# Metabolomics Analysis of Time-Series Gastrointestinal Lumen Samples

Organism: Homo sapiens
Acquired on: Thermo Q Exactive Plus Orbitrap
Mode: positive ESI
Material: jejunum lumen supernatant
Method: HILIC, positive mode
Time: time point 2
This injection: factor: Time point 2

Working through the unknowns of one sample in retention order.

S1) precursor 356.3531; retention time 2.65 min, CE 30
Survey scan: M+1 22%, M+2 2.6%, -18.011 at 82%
- 20-100%: 356.353 [C22H46NO2+ precursor]
- 0-20%: 88.076 [C4H10NO+] / 338.342 [C22H44NO+] / 106.086 [C4H12NO2+] / 102.092 [C5H12NO+] / 70.065 [C4H8N+] / 69.070 [C5H9+] / 55.055 [C4H7+] / 83.086 [C6H11+] / 89.084 / 89.091
Result: Likely n-oleyldiethanolamine, CCCCCCCCC=CCCCCCCCCN(CCO)CCO or a close isomer (C22H45NO2, [M+H]+). Estimated probability 0.71.
Ranked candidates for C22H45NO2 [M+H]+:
- n-oleyldiethanolamine, CCCCCCCCC=CCCCCCCCCN(CCO)CCO (0.71)
- other (0.29)

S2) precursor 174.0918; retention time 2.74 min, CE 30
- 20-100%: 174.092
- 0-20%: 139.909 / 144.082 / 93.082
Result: Ion formula probably C11H12NO+.

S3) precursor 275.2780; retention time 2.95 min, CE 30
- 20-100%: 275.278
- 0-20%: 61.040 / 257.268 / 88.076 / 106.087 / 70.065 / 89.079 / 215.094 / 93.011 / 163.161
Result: Ion formula probably C16H36NO2+. What was isolated is the M+1 isotope of that ion.

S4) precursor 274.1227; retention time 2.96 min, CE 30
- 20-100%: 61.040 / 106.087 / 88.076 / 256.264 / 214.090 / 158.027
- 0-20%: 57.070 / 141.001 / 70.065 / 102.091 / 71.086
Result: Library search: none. Tentative formulas, best first: C11H20N3O3S+ (88% of fragment height). Top candidate: [M+H]+ of C11H19N3O3S. If C11H20N3O3S+: main product ions: 214.090 C10H16NO2S+, 158.027 C6H8NO2S+, 141.001 C6H5O2S+, 106.087 C4H12NO2+, 102.091 C5H12NO+, 88.076 C4H10NO+, 71.086 C5H11+, 70.065 C4H8N+, 57.070 C4H9+. The spectrum may be mixed.

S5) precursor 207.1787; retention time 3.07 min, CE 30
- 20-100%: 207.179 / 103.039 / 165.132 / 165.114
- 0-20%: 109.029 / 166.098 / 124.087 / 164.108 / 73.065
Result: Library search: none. No confident formula. Mass differences fit C3H6 to 165.132.

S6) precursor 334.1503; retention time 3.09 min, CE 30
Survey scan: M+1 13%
- 20-100%: 109.028 [C6H5O2+] / 224.068 [C11H12O5+•] / 215.841 / 309.259 / 272.296
Result: Ion formula probably C14H24NO8+. A better scan would help confirm this. Estimated probability 0.72.
Ranked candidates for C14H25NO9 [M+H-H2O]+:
- COC1OC(COC(=O)CNC(=O)OC(C)(C)C)C(O)C(O)C1O (0.13)
- other (0.87)

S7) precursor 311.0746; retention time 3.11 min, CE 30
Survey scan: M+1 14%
- 20-100%: 311.074 [C12H16NaO8+ precursor]
- 0-20%: 221.042 [C9H10NaO5+] / 293.063 [C12H14NaO7+] / 279.988 / 83.060 / 270.072 / 163.002 / 246.201 / 58.956 / 62.052 / 222.266
Result: Ion formula probably C12H16NaO8+. Estimated probability 0.73.

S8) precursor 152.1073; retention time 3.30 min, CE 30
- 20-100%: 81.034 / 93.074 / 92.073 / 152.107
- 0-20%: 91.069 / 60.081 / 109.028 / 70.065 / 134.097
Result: Ion formula C9H14NO+; adduct and structure open. The spectrum may be mixed.

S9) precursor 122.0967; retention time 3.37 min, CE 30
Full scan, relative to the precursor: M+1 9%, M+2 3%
- 20-100%: 122.097 [C8H12N+ precursor]
- 0-20%: 107.073 [C7H9N+•] / 79.055 [C6H7+] / 81.070 [C6H9+]
Result: Likely formula C8H11N ([M+H]+, ion C8H12N+). Estimated probability 0.84.
Ranked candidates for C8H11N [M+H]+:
- 2,4,6-Trimethylpyridine, Cc1cc(C)nc(C)c1 (0.41)
- N,N-Dimethylaniline, CN(C)c1ccccc1 (0.15)
- 3,5-Xylidine, Cc1cc(C)cc(N)c1 (0.14)
- other (0.30)

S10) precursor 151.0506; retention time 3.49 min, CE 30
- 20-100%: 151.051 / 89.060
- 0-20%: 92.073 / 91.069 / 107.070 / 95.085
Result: Ion formula C7H7N2O2+; adduct and structure open. Another ion of the same compound would help confirm this. The spectrum may be mixed.

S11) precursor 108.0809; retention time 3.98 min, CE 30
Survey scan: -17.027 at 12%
- 20-100%: 108.081 [C7H10N+ precursor] / 80.050 [C5H6N+]
- 0-20%: 54.138 / 50.363
Result: Likely formula C7H9N ([M+H]+, ion C7H10N+). A better scan would help confirm this. Estimated probability 0.71.
Ranked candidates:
- 3-ethylpyridine, CCc1cccnc1 as [M+H]+ (0.24)
- 1-ethylpyridin-1-ium, CC[n+]1ccccc1 as [M]+ (0.06)
- other (0.70)

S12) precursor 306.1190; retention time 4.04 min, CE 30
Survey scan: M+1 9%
- 20-100%: 127.039 [C6H7O3+] / 109.029 [C6H5O2+]
- 0-20%: 104.381 / 115.282 / 89.998 / 73.505
Result: Likely formula C12H16O8 ([M+NH4]+, ion C12H20NO8+). Estimated probability 0.99.
Ranked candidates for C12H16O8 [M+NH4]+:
- O=Cc1ccc(COC2OC(CO)C(O)C(O)C2O)o1 (0.49)
- Glucosylisomaltol, CC(=O)c1occc1OC1OC(CO)C(O)C(O)C1O (0.08)
- Cc1occc(=O)c1OC1OC(CO)C(O)C(O)C1O (0.05)
- O=c1cccc(COC2OC(CO)C(O)C(O)C2O)o1 (0.04)
- other (0.34)

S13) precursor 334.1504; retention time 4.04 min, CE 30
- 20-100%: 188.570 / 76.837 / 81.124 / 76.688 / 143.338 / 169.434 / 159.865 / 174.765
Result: Ion formula probably C14H24NO8+. A better scan would help confirm this. Much of the strong signal is not assigned to this ion.

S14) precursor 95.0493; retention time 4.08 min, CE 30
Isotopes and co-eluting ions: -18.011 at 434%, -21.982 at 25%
- 20-100%: 95.049 [C6H7O+ precursor] / 67.054 [C5H7+]
- 0-20%: 53.039 [C4H5+]
Result: Likely formula C6H6O ([M+H]+, ion C6H7O+). Estimated probability 0.85.
Ranked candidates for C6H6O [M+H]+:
- Phenol, Oc1ccccc1 (0.40)
- bicyclo[2.2.0]hex-5-en-2-one, O=C1CC2C=CC12 (0.04)
- other (0.56)

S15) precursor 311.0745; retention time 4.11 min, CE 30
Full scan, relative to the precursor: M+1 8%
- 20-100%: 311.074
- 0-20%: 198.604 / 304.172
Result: Ion formula C12H16NaO8+; adduct and structure open. A better scan would help confirm this.

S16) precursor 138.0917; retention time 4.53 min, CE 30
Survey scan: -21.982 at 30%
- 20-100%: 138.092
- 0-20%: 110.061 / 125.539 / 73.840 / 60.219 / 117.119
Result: Ion formula C8H12NO+; adduct and structure open. A better scan would help confirm this.

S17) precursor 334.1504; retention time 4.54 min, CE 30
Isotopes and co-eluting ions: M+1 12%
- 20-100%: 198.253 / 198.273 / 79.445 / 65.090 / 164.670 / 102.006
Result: Ion formula probably C14H24NO8+. A better scan would help confirm this. Much of the strong signal is not assigned to this ion.

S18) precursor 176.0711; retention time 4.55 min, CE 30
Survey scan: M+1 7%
- 20-100%: 81.034 [C5H5O+]
- 0-20%: 176.071 [C10H10NO2+ precursor]
Result: Ion formula C10H10NO2+; adduct and structure open. A better scan would help confirm this. Estimated probability 0.96.

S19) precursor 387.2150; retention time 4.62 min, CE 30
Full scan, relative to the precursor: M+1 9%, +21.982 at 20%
- 20-100%: 89.060 [C4H9O2+] / 145.123 [C8H17O2+]
- 0-20%: 57.070 [C4H9+] / 101.096 [C6H13O+] / 387.215 [C16H36O8P+ precursor] / 243.099 [C8H20O6P+] / 199.881 / 55.055 / 73.065 / 107.070 / 83.086
Result: Likely formula C16H35O8P ([M+H]+, ion C16H36O8P+). Estimated probability 0.79.
Ranked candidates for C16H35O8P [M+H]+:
- bis[2-(2-butoxyethoxy)ethyl] hydrogen phosphate, CCCCOCCOCCOP(=O)(O)OCCOCCOCCCC (0.34)
- other (0.66)

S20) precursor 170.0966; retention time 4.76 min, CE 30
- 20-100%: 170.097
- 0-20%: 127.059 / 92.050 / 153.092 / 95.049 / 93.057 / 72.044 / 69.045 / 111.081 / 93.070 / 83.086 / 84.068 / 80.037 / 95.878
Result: Ion formula C12H12N+; adduct and structure open. A better scan would help confirm this.

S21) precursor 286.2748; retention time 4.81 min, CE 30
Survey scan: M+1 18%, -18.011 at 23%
- 20-100%: 268.264 [C17H34NO+]
- 0-20%: 238.253 [C16H32N+] / 250.253 [C17H32N+] / 56.050 [C3H6N+] / 95.086 [C7H11+] / 69.070 [C5H9+] / 83.086 [C6H11+] / 81.070 [C6H9+] / 67.054 / 57.070 / 97.101 / 93.070 / 55.055 / 71.086
Result: Likely formula C17H35NO2 ([M+H]+, ion C17H36NO2+). Estimated probability 0.99.

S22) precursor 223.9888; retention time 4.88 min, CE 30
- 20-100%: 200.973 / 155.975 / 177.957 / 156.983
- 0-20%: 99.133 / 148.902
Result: Reads as inorganic or metal-containing ion. Estimated probability 0.80.

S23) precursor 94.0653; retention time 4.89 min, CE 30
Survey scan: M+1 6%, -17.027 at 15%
- 20-100%: 94.065 [C6H8N+ precursor]
- 0-20%: 53.039 [C4H5+] / 79.042 [C5H5N+•]
Result: Ion formula C6H8N+; adduct and structure open. Estimated probability 1.00.

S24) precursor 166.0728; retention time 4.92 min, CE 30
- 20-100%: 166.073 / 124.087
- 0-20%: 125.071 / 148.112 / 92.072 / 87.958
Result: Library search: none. No confident formula. By mass alone: 125.071 C6H9N2O+.

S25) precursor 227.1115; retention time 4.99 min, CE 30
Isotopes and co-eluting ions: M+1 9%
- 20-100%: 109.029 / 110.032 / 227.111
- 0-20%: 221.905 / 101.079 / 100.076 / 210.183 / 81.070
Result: Ion formula C11H16NO4+; adduct and structure open. What was isolated is the M+1 isotope of that ion. Estimated probability 0.98.

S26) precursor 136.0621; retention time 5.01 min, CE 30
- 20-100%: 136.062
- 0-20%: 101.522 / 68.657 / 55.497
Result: Ion formula C5H6N5+; adduct and structure open. A better scan would help confirm this.

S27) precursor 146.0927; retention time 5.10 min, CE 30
- 20-100%: 104.071 [C4H10NO2+] / 146.093 [C5H12N3O2+ precursor]
- 0-20%: 81.592
Result: Ion formula C5H12N3O2+; adduct and structure open. Another ion of the same compound would help confirm this. Estimated probability 0.98.

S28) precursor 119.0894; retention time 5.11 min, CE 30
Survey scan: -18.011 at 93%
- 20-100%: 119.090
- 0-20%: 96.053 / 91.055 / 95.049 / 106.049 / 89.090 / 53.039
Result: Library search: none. No confident formula.

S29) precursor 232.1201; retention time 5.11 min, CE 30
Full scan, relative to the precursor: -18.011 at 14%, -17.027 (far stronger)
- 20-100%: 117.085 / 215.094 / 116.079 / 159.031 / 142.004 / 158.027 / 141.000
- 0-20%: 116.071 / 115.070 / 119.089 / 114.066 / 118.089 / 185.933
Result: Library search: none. No confident formula. Mass differences fit NH3 to 215.094. By mass alone: 114.066 C4H8N3O+.
